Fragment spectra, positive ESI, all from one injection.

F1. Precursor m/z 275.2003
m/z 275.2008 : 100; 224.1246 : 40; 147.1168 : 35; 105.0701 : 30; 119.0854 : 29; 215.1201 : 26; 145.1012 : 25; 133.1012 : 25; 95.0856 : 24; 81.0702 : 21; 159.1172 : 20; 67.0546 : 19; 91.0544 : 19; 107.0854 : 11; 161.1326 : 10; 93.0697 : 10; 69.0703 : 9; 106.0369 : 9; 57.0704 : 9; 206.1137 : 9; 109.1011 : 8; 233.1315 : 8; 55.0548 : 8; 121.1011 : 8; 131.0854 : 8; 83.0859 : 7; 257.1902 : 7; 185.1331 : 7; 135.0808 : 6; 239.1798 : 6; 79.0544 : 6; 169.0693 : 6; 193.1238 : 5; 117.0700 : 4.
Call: The ion is C18H27O2+. It comes off at 4.6 min.
Annotated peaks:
55.0548 = C4H7+
57.0704 = C4H9+
67.0546 = C5H7+
69.0703 = C5H9+
79.0544 = C6H7+ (C12H20O2 lost)
81.0702 = C6H9+ (C12H18O2 lost)
83.0859 = C6H11+ (C12H16O2 lost)
91.0544 = C7H7+ (C11H20O2 lost)
93.0697 = C7H9+ (C11H18O2 lost)
95.0856 = C7H11+ (C11H16O2 lost)
105.0701 = C8H9+ (C10H18O2 lost)
107.0854 = C8H11+ (C10H16O2 lost)
109.1011 = C8H13+ (C10H14O2 lost)
117.0700 = C9H9+ (C9H18O2 lost)
119.0854 = C9H11+ (C9H16O2 lost)
131.0854 = C10H11+ (C8H16O2 lost)
133.1012 = C10H13+ (C8H14O2 lost)
135.0808 = C9H11O+ (C9H16O lost)
145.1012 = C11H13+ (C7H14O2 lost)
147.1168 = C11H15+ (C7H12O2 lost)
159.1172 = C12H15+ (C6H12O2 lost)
161.1326 = C12H17+ (C6H10O2 lost)
185.1331 = C14H17+ (C4H10O2 lost)
193.1238 = C12H17O2+ (C6H10 lost)
239.1798 = C18H23+ (2 H2O lost)
257.1902 = C18H25O+ (H2O lost)
275.2008 = C18H27O2+ precursor

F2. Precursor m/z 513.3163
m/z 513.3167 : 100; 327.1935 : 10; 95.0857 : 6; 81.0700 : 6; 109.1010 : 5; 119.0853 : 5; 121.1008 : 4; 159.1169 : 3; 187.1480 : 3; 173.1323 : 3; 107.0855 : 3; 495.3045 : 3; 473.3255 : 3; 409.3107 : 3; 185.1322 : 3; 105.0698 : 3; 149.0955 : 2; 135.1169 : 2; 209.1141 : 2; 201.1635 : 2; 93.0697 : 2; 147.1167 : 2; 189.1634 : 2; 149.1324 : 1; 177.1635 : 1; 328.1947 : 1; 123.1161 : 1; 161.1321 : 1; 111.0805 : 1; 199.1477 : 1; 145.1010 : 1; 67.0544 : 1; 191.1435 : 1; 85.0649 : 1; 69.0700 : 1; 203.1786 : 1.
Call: C29H46NaO6+; most likely C29H46O6 as [M+Na]+. No structure assigned. A better scan would help confirm this. It comes off at 4.6 min.
Annotated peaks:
67.0544 = C5H7+
69.0700 = C5H9+
81.0700 = C6H9+
85.0649 = C5H9O+
93.0697 = C7H9+
95.0857 = C7H11+
105.0698 = C8H9+
107.0855 = C8H11+
109.1010 = C8H13+
111.0805 = C7H11O+
119.0853 = C9H11+
123.1161 = C9H15+
135.1169 = C10H15+
145.1010 = C11H13+
147.1167 = C11H15+
149.0955 = C10H13O+
149.1324 = C11H17+
159.1169 = C12H15+
161.1321 = C12H17+
173.1323 = C13H17+
177.1635 = C13H21+
185.1322 = C14H17+
187.1480 = C14H19+
189.1634 = C14H21+
191.1435 = C13H19O+
199.1477 = C15H19+
201.1635 = C15H21+
209.1141 = C10H18NaO3+
495.3045 = C29H44NaO5+ (H2O lost)
513.3167 = C29H46NaO6+ precursor

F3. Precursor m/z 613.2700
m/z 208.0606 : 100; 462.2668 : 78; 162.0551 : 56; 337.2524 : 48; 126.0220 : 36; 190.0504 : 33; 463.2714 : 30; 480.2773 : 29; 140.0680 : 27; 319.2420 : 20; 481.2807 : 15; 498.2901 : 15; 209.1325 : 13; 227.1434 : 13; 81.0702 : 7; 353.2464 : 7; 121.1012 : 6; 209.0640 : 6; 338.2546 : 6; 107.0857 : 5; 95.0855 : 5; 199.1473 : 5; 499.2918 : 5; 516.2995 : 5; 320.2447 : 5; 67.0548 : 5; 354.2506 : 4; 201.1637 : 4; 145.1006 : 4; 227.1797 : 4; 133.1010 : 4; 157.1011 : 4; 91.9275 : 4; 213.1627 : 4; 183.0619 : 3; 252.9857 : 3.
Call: Small ions: 107.0857 C8H11+, 95.0855 C7H11+, 81.0702 C6H9+. It comes off at 4.6 min.

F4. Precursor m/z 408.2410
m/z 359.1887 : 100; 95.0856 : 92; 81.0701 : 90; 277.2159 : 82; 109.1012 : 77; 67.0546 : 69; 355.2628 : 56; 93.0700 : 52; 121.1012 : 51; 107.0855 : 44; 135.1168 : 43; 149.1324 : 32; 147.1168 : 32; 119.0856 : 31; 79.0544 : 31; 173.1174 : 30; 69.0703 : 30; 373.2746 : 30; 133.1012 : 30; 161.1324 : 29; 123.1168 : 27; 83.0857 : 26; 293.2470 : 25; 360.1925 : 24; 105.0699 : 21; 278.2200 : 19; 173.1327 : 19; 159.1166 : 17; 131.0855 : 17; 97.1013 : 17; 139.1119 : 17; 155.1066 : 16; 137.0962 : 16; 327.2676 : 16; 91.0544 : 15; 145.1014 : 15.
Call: C19H38NO6S+; most likely C19H34O6S as [M+NH4]+. No structure assigned. It comes off at 4.5 min.
Annotated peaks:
67.0546 = C5H7+
69.0703 = C5H9+
79.0544 = C6H7+
81.0701 = C6H9+
83.0857 = C6H11+
91.0544 = C7H7+
93.0700 = C7H9+
95.0856 = C7H11+
97.1013 = C7H13+
105.0699 = C8H9+
107.0855 = C8H11+
109.1012 = C8H13+
119.0856 = C9H11+
123.1168 = C9H15+
131.0855 = C10H11+
133.1012 = C10H13+
135.1168 = C10H15+
137.0962 = C9H13O+
139.1119 = C9H15O+
145.1014 = C11H13+
147.1168 = C11H15+
149.1324 = C11H17+
155.1066 = C9H15O2+
159.1166 = C12H15+
161.1324 = C12H17+
173.1174 = C9H17O3+
173.1327 = C13H17+
277.2159 = C18H29O2+ (CH9NO4S lost)
359.1887 = C18H31O5S+ (CH7NO lost)

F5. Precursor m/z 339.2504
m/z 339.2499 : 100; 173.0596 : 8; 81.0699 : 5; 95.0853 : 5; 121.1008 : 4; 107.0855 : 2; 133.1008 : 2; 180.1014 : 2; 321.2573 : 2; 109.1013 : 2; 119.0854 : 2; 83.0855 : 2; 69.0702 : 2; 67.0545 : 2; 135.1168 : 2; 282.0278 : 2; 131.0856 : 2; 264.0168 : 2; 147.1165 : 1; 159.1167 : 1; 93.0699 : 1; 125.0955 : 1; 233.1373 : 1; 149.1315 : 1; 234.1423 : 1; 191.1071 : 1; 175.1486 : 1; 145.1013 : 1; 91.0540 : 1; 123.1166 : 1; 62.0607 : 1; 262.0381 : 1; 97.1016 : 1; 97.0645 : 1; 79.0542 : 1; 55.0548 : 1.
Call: C18H36NaO4+; most likely C18H36O4 as [M+Na]+. No structure assigned. Class: Fatty Acyls. Another ion of the same compound would help confirm this. It comes off at 4.5 min.
Annotated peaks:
55.0548 = C4H7+
67.0545 = C5H7+
69.0702 = C5H9+
79.0542 = C6H7+
81.0699 = C6H9+
83.0855 = C6H11+
91.0540 = C7H7+
93.0699 = C7H9+
95.0853 = C7H11+
97.0645 = C6H9O+
97.1016 = C7H13+
107.0855 = C8H11+
109.1013 = C8H13+
119.0854 = C9H11+
123.1166 = C9H15+
125.0955 = C8H13O+
131.0856 = C10H11+
133.1008 = C10H13+
135.1168 = C10H15+
145.1013 = C11H13+ (C7H23NaO4 lost)
147.1165 = C11H15+ (C7H21NaO4 lost)
149.1315 = C11H17+ (C7H19NaO4 lost)
159.1167 = C12H15+ (C6H21NaO4 lost)
175.1486 = C13H19+ (C5H17NaO4 lost)
339.2499 = C18H36NaO4+ precursor

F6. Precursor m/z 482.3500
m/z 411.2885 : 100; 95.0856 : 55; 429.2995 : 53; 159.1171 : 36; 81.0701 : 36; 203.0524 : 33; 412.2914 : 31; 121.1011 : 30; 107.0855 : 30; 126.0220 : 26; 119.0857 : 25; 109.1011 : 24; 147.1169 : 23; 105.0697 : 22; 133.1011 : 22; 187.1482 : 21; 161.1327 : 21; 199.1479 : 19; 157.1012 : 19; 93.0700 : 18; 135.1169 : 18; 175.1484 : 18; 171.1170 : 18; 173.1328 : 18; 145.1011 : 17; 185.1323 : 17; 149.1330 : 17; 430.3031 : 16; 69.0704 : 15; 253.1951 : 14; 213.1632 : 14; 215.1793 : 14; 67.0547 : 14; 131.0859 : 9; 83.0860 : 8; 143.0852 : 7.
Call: C27H48NO6+; most likely C27H44O6 as [M+NH4]+. No structure assigned. Class: Steroids and steroid derivatives. It comes off at 4.6 min.
Candidates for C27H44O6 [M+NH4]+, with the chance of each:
CC(CC=CC(CO)C(=O)O)C1CCC2C3C(O)CC4CC(O)CCC4(C)C3CC(O)C12C: 15%
other: 85%
Annotated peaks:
67.0547 = C5H7+
69.0704 = C5H9+
81.0701 = C6H9+
83.0860 = C6H11+
93.0700 = C7H9+
95.0856 = C7H11+
105.0697 = C8H9+
107.0855 = C8H11+
109.1011 = C8H13+
119.0857 = C9H11+
131.0859 = C10H11+
133.1011 = C10H13+
135.1169 = C10H15+
143.0852 = C11H11+
145.1011 = C11H13+
147.1169 = C11H15+
149.1330 = C11H17+
157.1012 = C12H13+
159.1171 = C12H15+
161.1327 = C12H17+
171.1170 = C13H15+
173.1328 = C13H17+
175.1484 = C13H19+
185.1323 = C14H17+
187.1482 = C14H19+
199.1479 = C15H19+
213.1632 = C16H21+
215.1793 = C16H23+
253.1951 = C19H25+
411.2885 = C27H39O3+ (H9NO3 lost)
429.2995 = C27H41O4+ (2 H2O + NH3 lost)

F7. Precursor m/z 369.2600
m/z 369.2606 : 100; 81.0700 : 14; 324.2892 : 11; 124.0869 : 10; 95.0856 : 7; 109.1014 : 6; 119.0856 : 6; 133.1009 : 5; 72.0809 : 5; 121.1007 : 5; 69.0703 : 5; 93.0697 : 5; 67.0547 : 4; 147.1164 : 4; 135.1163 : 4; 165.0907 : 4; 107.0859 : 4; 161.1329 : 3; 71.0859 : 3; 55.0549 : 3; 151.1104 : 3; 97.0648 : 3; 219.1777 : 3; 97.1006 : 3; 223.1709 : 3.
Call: Best ion formula, uncertain: C19H38NaO5+. A better scan would help confirm this. It comes off at 4.6 min.
Annotated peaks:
55.0549 = C4H7+
67.0547 = C5H7+
69.0703 = C5H9+
71.0859 = C5H11+
81.0700 = C6H9+
93.0697 = C7H9+
95.0856 = C7H11+
97.0648 = C6H9O+
97.1006 = C7H13+
107.0859 = C8H11+
109.1014 = C8H13+
119.0856 = C9H11+
133.1009 = C10H13+
135.1163 = C10H15+
147.1164 = C11H15+
151.1104 = C8H16NaO+
161.1329 = C12H17+
165.0907 = C10H13O2+
369.2606 = C19H38NaO5+ precursor

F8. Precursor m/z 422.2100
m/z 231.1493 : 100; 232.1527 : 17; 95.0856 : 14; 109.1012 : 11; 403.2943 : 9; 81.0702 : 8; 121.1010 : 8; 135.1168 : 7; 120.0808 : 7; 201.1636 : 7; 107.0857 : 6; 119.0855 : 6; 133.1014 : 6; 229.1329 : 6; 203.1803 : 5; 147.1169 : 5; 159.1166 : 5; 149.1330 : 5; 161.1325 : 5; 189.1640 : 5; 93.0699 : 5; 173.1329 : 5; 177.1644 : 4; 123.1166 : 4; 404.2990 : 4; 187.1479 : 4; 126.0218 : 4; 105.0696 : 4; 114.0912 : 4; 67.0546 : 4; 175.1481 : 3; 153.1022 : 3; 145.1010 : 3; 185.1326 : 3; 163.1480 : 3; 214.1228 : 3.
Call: C24H28N3O4+; most likely C24H27N3O4 as [M+H]+. No structure assigned. It comes off at 4.6 min.
Annotated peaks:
81.0702 = C6H9+
93.0699 = C7H9+
95.0856 = C7H11+
107.0857 = C8H11+
109.1012 = C8H13+
119.0855 = C9H11+
120.0808 = C8H10N+
123.1166 = C9H15+
133.1014 = C10H13+
135.1168 = C10H15+
147.1169 = C11H15+
149.1330 = C11H17+
159.1166 = C12H15+
161.1325 = C12H17+
173.1329 = C13H17+
177.1644 = C13H21+
189.1640 = C14H21+
201.1636 = C15H21+
203.1803 = C15H23+
229.1329 = C14H17N2O+ (C10H11NO3 lost)
231.1493 = C14H19N2O+ (C10H9NO3 lost)

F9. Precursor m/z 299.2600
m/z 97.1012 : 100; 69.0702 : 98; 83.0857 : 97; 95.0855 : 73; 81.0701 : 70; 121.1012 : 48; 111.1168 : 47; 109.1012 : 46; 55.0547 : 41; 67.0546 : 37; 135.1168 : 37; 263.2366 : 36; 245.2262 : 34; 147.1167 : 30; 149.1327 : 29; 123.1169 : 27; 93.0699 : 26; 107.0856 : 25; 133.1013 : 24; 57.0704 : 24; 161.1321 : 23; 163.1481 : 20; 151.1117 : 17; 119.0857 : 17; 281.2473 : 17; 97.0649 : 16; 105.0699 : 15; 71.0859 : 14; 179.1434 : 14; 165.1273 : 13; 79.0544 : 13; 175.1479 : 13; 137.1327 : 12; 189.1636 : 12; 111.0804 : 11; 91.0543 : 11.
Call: Best ion formula, uncertain: C18H35O3+. A better scan would help confirm this. It comes off at 4.5 min.
Annotated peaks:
55.0547 = C4H7+
57.0704 = C4H9+
67.0546 = C5H7+
69.0702 = C5H9+
71.0859 = C5H11+
79.0544 = C6H7+
81.0701 = C6H9+
83.0857 = C6H11+
91.0543 = C7H7+
93.0699 = C7H9+
95.0855 = C7H11+
97.0649 = C6H9O+
97.1012 = C7H13+
105.0699 = C8H9+ (C10H26O3 lost)
107.0856 = C8H11+ (C10H24O3 lost)
109.1012 = C8H13+ (C10H22O3 lost)
111.0804 = C7H11O+ (C11H24O2 lost)
111.1168 = C8H15+ (C10H20O3 lost)
119.0857 = C9H11+ (C9H24O3 lost)
123.1169 = C9H15+ (C9H20O3 lost)
133.1013 = C10H13+ (C8H22O3 lost)
135.1168 = C10H15+ (C8H20O3 lost)
137.1327 = C10H17+ (C8H18O3 lost)
147.1167 = C11H15+ (C7H20O3 lost)
149.1327 = C11H17+ (C7H18O3 lost)
151.1117 = C10H15O+ (C8H20O2 lost)
161.1321 = C12H17+ (C6H18O3 lost)
163.1481 = C12H19+ (C6H16O3 lost)
245.2262 = C18H29+ (3 H2O lost)
263.2366 = C18H31O+ (2 H2O lost)
281.2473 = C18H33O2+ (H2O lost)

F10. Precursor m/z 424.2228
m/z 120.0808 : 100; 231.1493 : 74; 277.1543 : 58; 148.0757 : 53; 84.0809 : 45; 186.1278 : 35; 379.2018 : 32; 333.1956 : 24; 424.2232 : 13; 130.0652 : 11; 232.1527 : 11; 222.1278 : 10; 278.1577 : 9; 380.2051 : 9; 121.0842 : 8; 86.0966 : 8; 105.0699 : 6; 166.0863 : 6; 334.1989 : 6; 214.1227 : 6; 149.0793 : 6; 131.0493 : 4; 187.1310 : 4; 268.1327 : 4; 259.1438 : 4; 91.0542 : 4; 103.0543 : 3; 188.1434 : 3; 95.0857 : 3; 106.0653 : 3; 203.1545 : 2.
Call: C24H30N3O4+; most likely C24H29N3O4 as [M+H]+. No structure assigned. Class: Carboxylic acids and derivatives. It comes off at 4.6 min.
Annotated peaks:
84.0809 = C5H10N+
86.0966 = C5H12N+
105.0699 = C8H9+
120.0808 = C8H10N+
130.0652 = C9H8N+
131.0493 = C9H7O+
148.0757 = C9H10NO+
166.0863 = C9H12NO2+
186.1278 = C13H16N+
214.1227 = C14H16NO+
222.1278 = C16H16N+
231.1493 = C14H19N2O+ (C10H11NO3 lost)
277.1543 = C15H21N2O3+ (C9H9NO lost)
333.1956 = C22H25N2O+ (C2H5NO3 lost)
379.2018 = C23H27N2O3+ (CH3NO lost)
424.2232 = C24H30N3O4+ precursor

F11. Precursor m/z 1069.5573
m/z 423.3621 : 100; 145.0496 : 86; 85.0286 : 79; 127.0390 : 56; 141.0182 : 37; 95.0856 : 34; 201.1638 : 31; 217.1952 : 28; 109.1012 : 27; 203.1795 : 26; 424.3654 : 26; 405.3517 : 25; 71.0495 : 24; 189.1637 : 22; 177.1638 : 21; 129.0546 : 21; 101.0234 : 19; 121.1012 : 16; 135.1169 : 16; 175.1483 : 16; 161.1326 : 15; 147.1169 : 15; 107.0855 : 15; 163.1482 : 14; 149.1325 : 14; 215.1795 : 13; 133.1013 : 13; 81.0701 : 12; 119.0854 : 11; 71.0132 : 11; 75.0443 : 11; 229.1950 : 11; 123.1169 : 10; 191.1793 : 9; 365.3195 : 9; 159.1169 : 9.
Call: [M+H]+ of C54H84O21; probably Soyasaponin bg, CC1=C(O)C(=O)CC(OC2CC(C)(C)CC3C4=CCC5C6(C)CCC(OC7OC(C(=O)O)C(O)C(O)C7OC7OC(CO)C(O)C(O)C7OC7OC(C)C(O)C(O)C7O)C(C)(CO)C6CCC5(C)C4(C)CCC23C)O1 or a near isomer. It comes off at 4.6 min.
Candidates, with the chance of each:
Soyasaponin bg, CC1=C(O)C(=O)CC(OC2CC(C)(C)CC3C4=CCC5C6(C)CCC(OC7OC(C(=O)O)C(O)C(O)C7OC7OC(CO)C(O)C(O)C7OC7OC(C)C(O)C(O)C7O)C(C)(CO)C6CCC5(C)C4(C)CCC23C)O1 as [M+H]+: 21%
Primulic acid, CC1OC(OC2C(OC3CCC4(C)C(CCC5(C)C4CC=C4C6CC(C)(C)CCC6(CO)C(O)CC45C)C3(C)C)OC(C(=O)O)C(OC3OC(COC4OC(CO)C(O)C(O)C4O)C(O)C(O)C3O)C2O)C(O)C(O)C1O as [M+H-2H2O]+: 3%
other: 76%
Annotated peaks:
71.0132 = C3H3O2+
71.0495 = C4H7O+
75.0443 = C3H7O2+
81.0701 = C6H9+
85.0286 = C4H5O2+
95.0856 = C7H11+
101.0234 = C4H5O3+
107.0855 = C8H11+
109.1012 = C8H13+
119.0854 = C9H11+
123.1169 = C9H15+
127.0390 = C6H7O3+
129.0546 = C6H9O3+
133.1013 = C10H13+
135.1169 = C10H15+
141.0182 = C6H5O4+
145.0496 = C6H9O4+
147.1169 = C11H15+
149.1325 = C11H17+
159.1169 = C12H15+
161.1326 = C12H17+
163.1482 = C12H19+
175.1483 = C13H19+
177.1638 = C13H21+
189.1637 = C14H21+
191.1793 = C14H23+
201.1638 = C15H21+
203.1795 = C15H23+
215.1795 = C16H23+
217.1952 = C16H25+
229.1950 = C17H25+
365.3195 = C27H41+
405.3517 = C30H45+
423.3621 = C30H47O+

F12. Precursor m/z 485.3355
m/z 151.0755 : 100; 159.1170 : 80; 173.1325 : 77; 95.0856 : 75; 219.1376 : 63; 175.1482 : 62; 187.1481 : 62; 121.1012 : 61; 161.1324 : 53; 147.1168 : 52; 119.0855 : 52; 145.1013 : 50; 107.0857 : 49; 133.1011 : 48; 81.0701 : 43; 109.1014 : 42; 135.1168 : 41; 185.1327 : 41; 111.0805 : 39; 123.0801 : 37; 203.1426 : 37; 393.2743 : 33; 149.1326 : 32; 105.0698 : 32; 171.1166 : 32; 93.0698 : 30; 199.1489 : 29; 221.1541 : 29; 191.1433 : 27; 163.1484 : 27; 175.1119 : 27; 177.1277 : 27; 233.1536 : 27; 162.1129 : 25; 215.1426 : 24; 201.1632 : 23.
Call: Small ions: 173.1325 C13H17+, 163.1484 C12H19+, 161.1324 C12H17+, 159.1170 C12H15+, 149.1326 C11H17+, 147.1168 C11H15+, 145.1013 C11H13+, 135.1168 C10H15+, 133.1011 C10H13+, 119.0855 C9H11+, 109.1014 C8H13+, 107.0857 C8H11+, 105.0698 C8H9+, 95.0856 C7H11+, 93.0698 C7H9+, 81.0701 C6H9+. Ranked ion formulas (unconfirmed): C29H45N2O4+ (100% of fragment height). It comes off at 4.6 min.

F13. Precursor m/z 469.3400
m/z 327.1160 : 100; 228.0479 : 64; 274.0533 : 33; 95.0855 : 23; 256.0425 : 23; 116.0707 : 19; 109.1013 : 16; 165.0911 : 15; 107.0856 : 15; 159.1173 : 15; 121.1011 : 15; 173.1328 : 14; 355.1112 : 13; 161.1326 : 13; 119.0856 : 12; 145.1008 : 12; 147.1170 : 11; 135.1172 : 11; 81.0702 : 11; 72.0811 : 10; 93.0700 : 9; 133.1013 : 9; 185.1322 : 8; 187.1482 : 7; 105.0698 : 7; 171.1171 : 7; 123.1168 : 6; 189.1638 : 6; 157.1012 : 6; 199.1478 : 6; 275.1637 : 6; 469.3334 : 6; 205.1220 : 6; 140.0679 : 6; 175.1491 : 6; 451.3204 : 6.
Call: Small ions: 173.1328 C13H17+, 171.1171 C13H15+, 161.1326 C12H17+, 159.1173 C12H15+, 157.1012 C12H13+, 147.1170 C11H15+, 135.1172 C10H15+, 133.1013 C10H13+, 123.1168 C9H15+, 119.0856 C9H11+, 116.0707 C5H10NO2+, 109.1013 C8H13+, 107.0856 C8H11+, 105.0698 C8H9+, 95.0855 C7H11+, 93.0700 C7H9+, 81.0702 C6H9+, 72.0811 C4H10N+. It comes off at 4.5 min.

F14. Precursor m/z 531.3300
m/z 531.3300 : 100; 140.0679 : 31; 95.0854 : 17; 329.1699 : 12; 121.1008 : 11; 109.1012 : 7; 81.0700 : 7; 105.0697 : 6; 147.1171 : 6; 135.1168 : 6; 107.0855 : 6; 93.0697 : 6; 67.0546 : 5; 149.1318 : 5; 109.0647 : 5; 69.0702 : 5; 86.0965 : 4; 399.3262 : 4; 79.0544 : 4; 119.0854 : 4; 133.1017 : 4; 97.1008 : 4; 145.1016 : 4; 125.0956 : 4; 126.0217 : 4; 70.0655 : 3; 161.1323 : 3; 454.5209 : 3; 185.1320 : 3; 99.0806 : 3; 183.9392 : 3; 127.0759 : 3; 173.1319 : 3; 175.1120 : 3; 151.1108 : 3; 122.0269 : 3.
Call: Small ions: 161.1323 C12H17+, 147.1171 C11H15+, 145.1016 C11H13+, 135.1168 C10H15+, 133.1017 C10H13+, 119.0854 C9H11+, 109.1012 C8H13+, 107.0855 C8H11+, 105.0697 C8H9+, 97.1008 C7H13+, 95.0854 C7H11+, 93.0697 C7H9+, 86.0965 C5H12N+, 81.0700 C6H9+, 79.0544 C6H7+, 70.0655 C4H8N+, 69.0702 C5H9+, 67.0546 C5H7+. It comes off at 4.6 min.

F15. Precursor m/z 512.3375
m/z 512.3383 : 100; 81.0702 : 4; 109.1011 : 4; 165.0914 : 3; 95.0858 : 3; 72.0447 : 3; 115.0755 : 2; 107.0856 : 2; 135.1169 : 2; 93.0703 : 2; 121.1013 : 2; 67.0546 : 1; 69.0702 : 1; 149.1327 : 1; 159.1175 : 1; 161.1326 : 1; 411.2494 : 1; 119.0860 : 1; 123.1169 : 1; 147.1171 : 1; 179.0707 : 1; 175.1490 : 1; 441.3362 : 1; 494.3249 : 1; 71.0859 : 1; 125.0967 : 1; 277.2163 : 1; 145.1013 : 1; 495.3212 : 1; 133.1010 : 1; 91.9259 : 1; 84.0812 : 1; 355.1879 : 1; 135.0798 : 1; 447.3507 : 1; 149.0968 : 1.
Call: Best ion formula, uncertain: C28H50NO5S+. This spectrum alone may not be enough to confirm it. It comes off at 4.5 min.
Annotated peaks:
67.0546 = C5H7+
69.0702 = C5H9+
71.0859 = C5H11+
72.0447 = C3H6NO+
81.0702 = C6H9+
84.0812 = C5H10N+
93.0703 = C7H9+
95.0858 = C7H11+
107.0856 = C8H11+
109.1011 = C8H13+
115.0755 = C6H11O2+
119.0860 = C9H11+
123.1169 = C9H15+
125.0967 = C8H13O+
133.1010 = C10H13+
135.0798 = C9H11O+
135.1169 = C10H15+
145.1013 = C11H13+
147.1171 = C11H15+
149.0968 = C10H13O+
149.1327 = C11H17+
159.1175 = C12H15+
161.1326 = C12H17+
165.0914 = C10H13O2+
175.1490 = C13H19+
179.0707 = C10H11O3+
277.2163 = C18H29O2+
441.3362 = C26H49O3S+ (C2HNO2 lost)
447.3507 = C28H47O4+ (H3NOS lost)
512.3383 = C28H50NO5S+ precursor

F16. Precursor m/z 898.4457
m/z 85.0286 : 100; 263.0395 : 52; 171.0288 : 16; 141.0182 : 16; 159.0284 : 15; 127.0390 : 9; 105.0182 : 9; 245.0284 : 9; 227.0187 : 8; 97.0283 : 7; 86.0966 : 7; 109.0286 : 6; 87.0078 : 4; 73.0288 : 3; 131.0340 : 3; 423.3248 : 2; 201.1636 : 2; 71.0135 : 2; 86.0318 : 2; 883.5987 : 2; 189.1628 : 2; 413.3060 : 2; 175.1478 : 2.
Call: Small ions: 105.0182 C3H5O4+, 86.0966 C5H12N+, 85.0286 C4H5O2+. It comes off at 4.6 min.

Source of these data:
Species: Mus musculus
MS platform: Q Exactive
Study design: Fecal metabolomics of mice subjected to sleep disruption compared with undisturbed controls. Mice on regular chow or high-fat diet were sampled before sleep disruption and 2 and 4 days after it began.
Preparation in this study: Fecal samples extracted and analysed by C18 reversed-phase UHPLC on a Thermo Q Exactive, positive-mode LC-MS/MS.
Sample: medium: regular chow diet; material: feces; time: day 2 of sleep disruption; method: C18 RP UHPLC, Q Exactive, positive mode; strain: C57BL/6N; treatment: control (no sleep disruption); latitude and longitude as deposited: 42.06 N, 87.67 W
Title: ONR MouseStudy
